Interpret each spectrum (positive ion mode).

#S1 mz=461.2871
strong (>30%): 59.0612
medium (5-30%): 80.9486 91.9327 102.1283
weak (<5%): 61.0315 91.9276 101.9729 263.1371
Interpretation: By mass alone: 102.1283 C6H16N+, 59.0612 C2H7N2+. No formula scored well. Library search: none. Observed at 4.7 min.

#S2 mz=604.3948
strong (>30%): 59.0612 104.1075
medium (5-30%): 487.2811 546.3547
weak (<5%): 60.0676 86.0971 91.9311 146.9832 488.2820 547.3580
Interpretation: Ion formula probably C29H60NNaO8P+. Much of the strong signal is not assigned to this ion. Observed at 5.2 min.

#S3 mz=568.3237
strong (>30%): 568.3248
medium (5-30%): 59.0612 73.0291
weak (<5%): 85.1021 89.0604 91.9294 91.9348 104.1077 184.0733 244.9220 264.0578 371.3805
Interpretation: By mass alone: 104.1077 C5H14NO+, 89.0604 C4H9O2+, 85.1021 C6H13+, 73.0291 C3H5O2+, 59.0612 C2H7N2+. No formula scored well. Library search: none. Observed at 5.2 min.

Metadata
Sample origin: Homo sapiens
MS platform: Q-Exactive
Study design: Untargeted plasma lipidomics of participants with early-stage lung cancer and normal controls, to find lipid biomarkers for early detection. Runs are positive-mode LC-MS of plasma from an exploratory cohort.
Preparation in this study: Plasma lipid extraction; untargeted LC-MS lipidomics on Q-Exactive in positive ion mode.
Method: positive mode LC-MS, Q-Exactive
Clinical group: early-stage lung cancer
Material: plasma
Title: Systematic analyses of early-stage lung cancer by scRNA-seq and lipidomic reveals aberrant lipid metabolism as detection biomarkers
